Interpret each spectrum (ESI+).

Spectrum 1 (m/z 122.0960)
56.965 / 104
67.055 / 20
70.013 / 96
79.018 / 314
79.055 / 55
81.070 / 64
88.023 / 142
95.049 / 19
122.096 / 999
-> Composition C8H12N+; not identified further. A better scan would help confirm this. Eluted at 9.5 min.

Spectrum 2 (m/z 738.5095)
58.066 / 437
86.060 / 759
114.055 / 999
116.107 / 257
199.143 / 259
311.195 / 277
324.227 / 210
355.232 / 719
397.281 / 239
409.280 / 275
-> Ion C37H68N7O8+, likely [M+H]+ of C37H67N7O8; structure open. Eluted at 9.1 min.
Structure candidates for C37H64N6O8 [M+NH4]+, most likely first: CCC(C)C1NC(=O)C2CC(C)CN2C(=O)C(C(C)CC)NC(=O)C(C(C)CC)OC(=O)CCNC(=O)C(C)N(C)C(=O)C(C(C)C)N(C)C1=O, p=12%; not listed, p=88%
Peak assignments: m/z 58.066 C3H8N+; m/z 86.060 C4H8NO+; m/z 114.055 C5H8NO2+; m/z 116.107 C6H14NO+; m/z 324.227 C17H30N3O3+; m/z 397.281 C20H37N4O4+

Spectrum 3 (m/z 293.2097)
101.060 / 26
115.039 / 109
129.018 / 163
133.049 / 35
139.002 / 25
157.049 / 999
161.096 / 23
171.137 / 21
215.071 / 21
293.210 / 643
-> Composition C18H29O3+; not identified further. A better scan would help confirm this. Much of the strong signal is not assigned to this ion. Eluted at 9.4 min.

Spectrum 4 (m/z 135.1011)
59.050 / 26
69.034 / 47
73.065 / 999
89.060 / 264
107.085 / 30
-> [M+H]+ of C6H14O3, probably 2-(2-Ethoxyethoxy)ethanol, CCOCCOCCO. Eluted at 9.0 min.
Structure candidates for C6H14O3 [M+H]+, most likely first: 2-(2-Ethoxyethoxy)ethanol, CCOCCOCCO, p=80%; not listed, p=20%
Peak assignments: m/z 69.034 C4H5O+ (loss of C2H10O2); m/z 73.065 C4H9O+ (piece *CCOCC); m/z 89.060 C4H9O2+ (loss of C2H6O)

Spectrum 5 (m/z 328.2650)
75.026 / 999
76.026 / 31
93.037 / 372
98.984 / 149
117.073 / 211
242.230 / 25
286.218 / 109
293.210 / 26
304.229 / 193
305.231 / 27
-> Precursor loses C3H6 to 286.218. Candidate ion formulas, none certain: C19H38NOS+ (52% of fragment height). Eluted at 9.4 min.

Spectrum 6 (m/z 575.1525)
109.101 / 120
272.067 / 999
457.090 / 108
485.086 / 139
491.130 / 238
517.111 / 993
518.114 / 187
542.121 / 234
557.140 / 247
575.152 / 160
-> [M+H]+ of C31H26O11; a weak lead is Aurasperone F, COc1cc(OC)c2c(O)c3c(=O)cc(C)oc3c(-c3c(O)cc4cc5c(c(O)c4c3OC)C(=O)CC(C)(O)O5)c2c1 or something close to it. Eluted at 9.2 min.
Structure candidates for C31H26O11 [M+H]+, most likely first: Aurasperone F, COc1cc(OC)c2c(O)c3c(=O)cc(C)oc3c(-c3c(O)cc4cc5c(c(O)c4c3OC)C(=O)CC(C)(O)O5)c2c1, p=5%; Nigerasperone C, COc1cc(OC)c2c(O)c3c(c(-c4c(OC)c5c(O)c6c(O)cc(C)oc6cc5cc4=O)c2c1)OC(C)(O)CC3=O, p=4%; COc1cc(OC)c2c(O)c3c(c(-c4c(O)cc5cc(O)c6c(=O)cc(C)oc6c5c4OC)c2c1)OC(C)(O)CC3=O, p=4%; not listed, p=87%
Peak assignments: m/z 109.101 C8H13+; m/z 272.067 C15H12O5+•; m/z 457.090 C26H17O8+ (loss of C5H10O3); m/z 485.086 C27H17O9+ (loss of C4H10O2); m/z 517.111 C28H21O10+ (loss of C3H6O); m/z 542.121 C30H22O10+•; m/z 575.152 precursor

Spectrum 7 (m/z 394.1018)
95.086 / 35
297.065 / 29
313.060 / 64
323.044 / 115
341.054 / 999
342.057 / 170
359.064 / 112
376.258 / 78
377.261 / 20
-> Precursor loses H2O + NH3 to 359.064. Candidate ion formulas, none certain: C20H16N3O6+ (69% of fragment height). Top candidate: [M+H]+ of C20H15N3O6. Eluted at 9.5 min.

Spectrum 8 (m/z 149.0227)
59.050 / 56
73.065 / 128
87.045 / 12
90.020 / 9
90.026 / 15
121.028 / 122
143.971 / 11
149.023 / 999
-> Composition C8H5O3+; not identified further. A better scan would help confirm this. Eluted at 9.0 min.

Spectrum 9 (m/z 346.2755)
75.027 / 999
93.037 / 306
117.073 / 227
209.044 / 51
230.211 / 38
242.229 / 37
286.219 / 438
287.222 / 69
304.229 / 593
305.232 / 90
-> Precursor loses C3H6 to 304.229. Candidate ion formulas, none certain: C19H40NO2S+ (76% of fragment height). Eluted at 9.2 min.

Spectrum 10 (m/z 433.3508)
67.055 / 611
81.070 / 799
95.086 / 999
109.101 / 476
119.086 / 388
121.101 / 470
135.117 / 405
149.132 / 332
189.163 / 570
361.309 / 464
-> Ion C24H49O6+, likely [M+H]+ of C24H48O6; structure open. Eluted at 9.1 min.
Structure candidates for C24H48O6 [M+H]+, most likely first: CCCCCCCC(O)C(O)CCC(O)C(O)CCCCCCCCCCC(=O)O (in silico), p=6%; Tetrasclerol F, CCCCCCCCCC(O)C(O)CCC(O)C(O)CCCCCCCCC(=O)O, p=4%; not listed, p=90%
Peak assignments: m/z 67.055 C5H7+; m/z 81.070 C6H9+; m/z 95.086 C7H11+; m/z 109.101 C8H13+; m/z 119.086 C9H11+; m/z 121.101 C9H13+; m/z 135.117 C10H15+; m/z 149.132 C11H17+; m/z 189.163 C14H21+; m/z 361.309 C24H41O2+ (loss of H8O4)

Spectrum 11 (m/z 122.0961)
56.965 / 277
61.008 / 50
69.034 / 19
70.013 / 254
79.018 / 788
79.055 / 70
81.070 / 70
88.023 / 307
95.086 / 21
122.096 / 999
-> Composition C8H12N+; not identified further. A better scan would help confirm this. Much of the strong signal is not assigned to this ion. Eluted at 9.1 min.

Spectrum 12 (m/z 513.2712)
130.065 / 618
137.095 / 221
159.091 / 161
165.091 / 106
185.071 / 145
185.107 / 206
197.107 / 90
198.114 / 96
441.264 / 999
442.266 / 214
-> Small ions: 159.091 C10H11N2+, 130.065 C9H8N+. Commonly read as 159.091 (tryptophan immonium), 130.065 (indole methylene), though other structures fit. Eluted at 9.1 min.

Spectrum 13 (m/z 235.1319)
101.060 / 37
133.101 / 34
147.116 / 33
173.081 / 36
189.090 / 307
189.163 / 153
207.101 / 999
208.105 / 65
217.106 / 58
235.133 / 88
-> Ion C14H19O3+, likely [M+H]+ of C14H18O3; structure open. Eluted at 9.5 min.
Peak assignments: m/z 189.090 C12H13O2+ (loss of C2H6O); m/z 207.101 C12H15O3+ (loss of C2H4); m/z 235.133 precursor

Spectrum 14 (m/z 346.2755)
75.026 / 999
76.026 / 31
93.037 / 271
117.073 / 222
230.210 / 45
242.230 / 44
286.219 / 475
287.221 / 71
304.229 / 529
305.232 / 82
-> Precursor loses C3H6 to 304.229. Candidate ion formulas, none certain: C19H40NO2S+ (81% of fragment height). Eluted at 9.4 min.

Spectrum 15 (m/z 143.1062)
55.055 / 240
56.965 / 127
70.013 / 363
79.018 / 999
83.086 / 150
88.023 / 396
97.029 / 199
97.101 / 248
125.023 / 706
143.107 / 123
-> Ion C8H15O2+, likely [M+H]+ of C8H14O2; structure open. Much of the strong signal is not assigned to this ion. Eluted at 9.1 min.

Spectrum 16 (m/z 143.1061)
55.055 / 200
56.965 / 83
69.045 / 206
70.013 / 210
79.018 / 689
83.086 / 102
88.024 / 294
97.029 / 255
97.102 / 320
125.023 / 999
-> Ion C8H15O2+, likely [M+H]+ of C8H14O2; structure open. Much of the strong signal is not assigned to this ion. Eluted at 9.5 min.

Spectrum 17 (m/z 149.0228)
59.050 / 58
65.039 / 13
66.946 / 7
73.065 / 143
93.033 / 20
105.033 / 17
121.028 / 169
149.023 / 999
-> Composition C8H5O3+; not identified further. May be an in-source fragment. Eluted at 9.4 min.

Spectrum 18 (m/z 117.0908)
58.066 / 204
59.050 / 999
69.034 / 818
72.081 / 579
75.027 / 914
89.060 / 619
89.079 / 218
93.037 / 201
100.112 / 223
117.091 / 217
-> Composition C6H13O2+; not identified further. A better scan would help confirm this. Much of the strong signal is not assigned to this ion. Eluted at 9.3 min.

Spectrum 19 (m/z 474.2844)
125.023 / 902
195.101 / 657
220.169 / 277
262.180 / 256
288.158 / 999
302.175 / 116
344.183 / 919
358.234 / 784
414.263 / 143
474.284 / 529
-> Small ions: 125.023 C6H5O3+. Eluted at 9.5 min.

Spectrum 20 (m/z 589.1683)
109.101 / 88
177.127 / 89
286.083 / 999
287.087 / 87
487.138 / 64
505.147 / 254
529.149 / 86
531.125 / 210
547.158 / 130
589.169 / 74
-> Ion C32H29O11+, likely [M+H]+ of C32H28O11; structure open. Eluted at 9.1 min.
Structure candidates for C32H28O11 [M+H]+, most likely first: Aurasperone E, COc1cc(OC)c2c(O)c3c(=O)cc(C)oc3c(-c3c(OC)cc4cc5c(c(O)c4c3OC)C(=O)CC(C)(O)O5)c2c1, p=7%; Rubasperone F, COc1cc(OC)c2c(O)c3c(=O)cc(C)oc3c(-c3c(OC)cc(OC)c4c(O)c5c(cc34)OC(C)(O)CC5=O)c2c1, p=6%; 2-hydroxydihydronigerone, COc1cc(OC)c2c(O)c3c(c(-c4c5cc(OC)cc(OC)c5c(O)c5c(=O)cc(C)oc45)c2c1)OC(C)(O)CC3=O, p=5%; not listed, p=82%
Peak assignments: m/z 109.101 C8H13+; m/z 177.127 C12H17O+; m/z 286.083 C16H14O5+•; m/z 487.138 C28H23O8+ (loss of C4H6O3); m/z 505.147 C28H25O9+ (loss of C4H4O2); m/z 529.149 C30H25O9+ (loss of C2H4O2); m/z 531.125 C29H23O10+ (loss of C3H6O); m/z 547.158 C30H27O10+ (loss of C2H2O); m/z 589.169 precursor

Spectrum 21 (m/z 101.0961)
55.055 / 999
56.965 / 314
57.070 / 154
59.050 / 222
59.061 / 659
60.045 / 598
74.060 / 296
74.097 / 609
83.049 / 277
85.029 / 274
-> Ion C6H13O+, likely [M+H]+ of C6H12O; structure open. Eluted at 9.1 min.

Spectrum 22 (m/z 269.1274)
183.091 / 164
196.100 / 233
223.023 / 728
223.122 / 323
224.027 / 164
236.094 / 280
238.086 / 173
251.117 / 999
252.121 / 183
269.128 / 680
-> Ion C16H17N2O2+, likely [M+H]+ of C16H16N2O2; structure open. Eluted at 9.0 min.
Structure candidates for C16H16N2O2 [M+H]+, most likely first: Rugulovasine B, CNC1Cc2c[nH]c3cccc(c23)C12C=C(C)C(=O)O2, p=21%; CC1=CC2(O)c3cccc4[nH]cc(c34)CC2N(C)C1=O, p=14%; CN1C=C(C(=O)O)C2CC1Cc1c[nH]c3cccc2c13, p=3%; not listed, p=62%
Peak assignments: m/z 183.091 C12H11N2+ (loss of C4H6O2); m/z 196.100 C13H12N2+•; m/z 223.122 C15H15N2+ (loss of CH2O2); m/z 236.094 C15H12N2O+•; m/z 238.086 C15H12NO2+ (loss of CH5N); m/z 251.117 C16H15N2O+ (loss of H2O); m/z 269.128 precursor

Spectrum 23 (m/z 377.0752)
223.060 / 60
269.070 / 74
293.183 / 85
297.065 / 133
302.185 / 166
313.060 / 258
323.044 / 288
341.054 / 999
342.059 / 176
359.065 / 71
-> Precursor loses 2 H2O to 341.054, 3 H2O to 323.044, CH2O2 + H2O to 313.060. Candidate ion formulas, none certain: C20H13N2O6+ (66% of fragment height); C12H17N4O8S+ (70% of fragment height). Top candidate: [M+H]+ of C20H12N2O6. Eluted at 9.3 min.

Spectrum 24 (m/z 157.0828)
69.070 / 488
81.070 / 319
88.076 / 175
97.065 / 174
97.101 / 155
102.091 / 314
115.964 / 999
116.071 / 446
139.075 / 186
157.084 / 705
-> Tentative composition C6H14NaO3+. Another ion of the same compound would help confirm this. Much of the strong signal is not assigned to this ion. Eluted at 9.1 min.

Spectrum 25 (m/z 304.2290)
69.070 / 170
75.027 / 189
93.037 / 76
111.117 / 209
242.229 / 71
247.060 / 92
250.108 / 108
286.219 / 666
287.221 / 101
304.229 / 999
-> Precursor loses H2O to 286.219. Candidate ion formulas, none certain: C16H34NO2S+ (45% of fragment height). Top candidate: [M+H]+ of C16H33NO2S. If C16H34NO2S+: fragments: 286.219 C16H32NOS+, 111.117 C8H15+, 93.037 C3H9OS+, 75.027 C3H7S+, 69.070 C5H9+. Eluted at 9.3 min.

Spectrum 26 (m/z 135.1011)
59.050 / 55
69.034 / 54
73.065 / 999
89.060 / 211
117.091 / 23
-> [M+H]+ of C6H14O3, probably 2-(2-Ethoxyethoxy)ethanol, CCOCCOCCO. Class: Organooxygen compounds. Eluted at 9.4 min.
Structure candidates for C6H14O3 [M+H]+, most likely first: 2-(2-Ethoxyethoxy)ethanol, CCOCCOCCO, p=80%; not listed, p=20%
Peak assignments: m/z 59.050 C3H7O+ (loss of C3H8O2); m/z 69.034 C4H5O+ (loss of C2H10O2); m/z 73.065 C4H9O+ (piece *CCOCC); m/z 89.060 C4H9O2+ (loss of C2H6O)

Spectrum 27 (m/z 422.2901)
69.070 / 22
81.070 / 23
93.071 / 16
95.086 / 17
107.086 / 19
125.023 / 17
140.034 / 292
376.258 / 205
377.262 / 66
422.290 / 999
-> Small ions: 140.034 C6H6NO3+, 125.023 C6H5O3+, 107.086 C8H11+, 95.086 C7H11+, 93.071 C7H9+, 81.070 C6H9+, 69.070 C5H9+. Eluted at 9.3 min.

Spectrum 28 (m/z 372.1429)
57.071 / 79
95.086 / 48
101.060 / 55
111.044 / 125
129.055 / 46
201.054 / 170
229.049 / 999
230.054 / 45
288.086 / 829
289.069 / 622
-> Tentative composition C20H22NO6+. Eluted at 9.5 min.
Peak assignments: m/z 57.071 C4H9+; m/z 95.086 C7H11+; m/z 101.060 C5H9O2+; m/z 111.044 C6H7O2+; m/z 129.055 C6H9O3+; m/z 201.054 C12H9O3+ (loss of C8H13NO3); m/z 229.049 C13H9O4+ (loss of C7H13NO2); m/z 288.086 C15H14NO5+ (loss of C5H8O)

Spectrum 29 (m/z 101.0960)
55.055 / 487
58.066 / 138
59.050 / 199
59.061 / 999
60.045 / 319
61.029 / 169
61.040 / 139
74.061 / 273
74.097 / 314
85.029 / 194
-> Tentative composition C6H13O+. Much of the strong signal is not assigned to this ion. Eluted at 9.5 min.

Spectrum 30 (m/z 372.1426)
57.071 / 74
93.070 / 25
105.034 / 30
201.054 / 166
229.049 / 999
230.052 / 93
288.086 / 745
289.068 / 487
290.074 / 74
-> Tentative composition C20H22NO6+. Eluted at 9.3 min.
Peak assignments: m/z 57.071 C4H9+; m/z 201.054 C12H9O3+ (loss of C8H13NO3); m/z 229.049 C13H9O4+ (loss of C7H13NO2); m/z 288.086 C15H14NO5+ (loss of C5H8O)

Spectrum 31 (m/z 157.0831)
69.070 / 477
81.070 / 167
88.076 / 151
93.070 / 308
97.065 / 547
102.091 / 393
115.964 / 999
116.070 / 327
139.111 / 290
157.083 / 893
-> Tentative composition C6H14NaO3+. Another ion of the same compound would help confirm this. Much of the strong signal is not assigned to this ion. Eluted at 9.3 min.

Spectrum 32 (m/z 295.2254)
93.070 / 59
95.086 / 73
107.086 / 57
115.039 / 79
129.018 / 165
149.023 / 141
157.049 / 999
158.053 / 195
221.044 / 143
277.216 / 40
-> Composition C18H31O3+; not identified further. A better scan would help confirm this. Much of the strong signal is not assigned to this ion. Eluted at 9.4 min.

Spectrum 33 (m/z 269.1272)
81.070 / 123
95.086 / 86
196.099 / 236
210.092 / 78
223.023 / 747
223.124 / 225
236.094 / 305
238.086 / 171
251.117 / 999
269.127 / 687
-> Ion C16H17N2O2+, likely [M+H]+ of C16H16N2O2; structure open. Eluted at 9.3 min.
Structure candidates for C16H16N2O2 [M+H]+, most likely first: Rugulovasine B, CNC1Cc2c[nH]c3cccc(c23)C12C=C(C)C(=O)O2, p=21%; CC1=CC2(O)c3cccc4[nH]cc(c34)CC2N(C)C1=O, p=14%; CN1C=C(C(=O)O)C2CC1Cc1c[nH]c3cccc2c13, p=3%; not listed, p=62%
Peak assignments: m/z 81.070 C6H9+ (loss of C10H8N2O2); m/z 95.086 C7H11+ (loss of C9H6N2O2); m/z 196.099 C13H12N2+•; m/z 210.092 C14H12NO+ (loss of C2H5NO); m/z 223.124 C15H15N2+ (loss of CH2O2); m/z 236.094 C15H12N2O+•; m/z 238.086 C15H12NO2+ (loss of CH5N); m/z 251.117 C16H15N2O+ (loss of H2O); m/z 269.127 precursor

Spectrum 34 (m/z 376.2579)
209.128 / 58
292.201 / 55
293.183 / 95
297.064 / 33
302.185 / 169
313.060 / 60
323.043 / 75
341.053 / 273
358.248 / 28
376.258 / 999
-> Composition C21H34N3O3+; not identified further. A better scan would help confirm this. Eluted at 9.2 min.

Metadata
Listed for the study as a whole: Bacteria, Fungi
Acquired on: Q Exactive Plus
Setting: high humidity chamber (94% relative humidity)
Material: building material coupon swab
Dataset: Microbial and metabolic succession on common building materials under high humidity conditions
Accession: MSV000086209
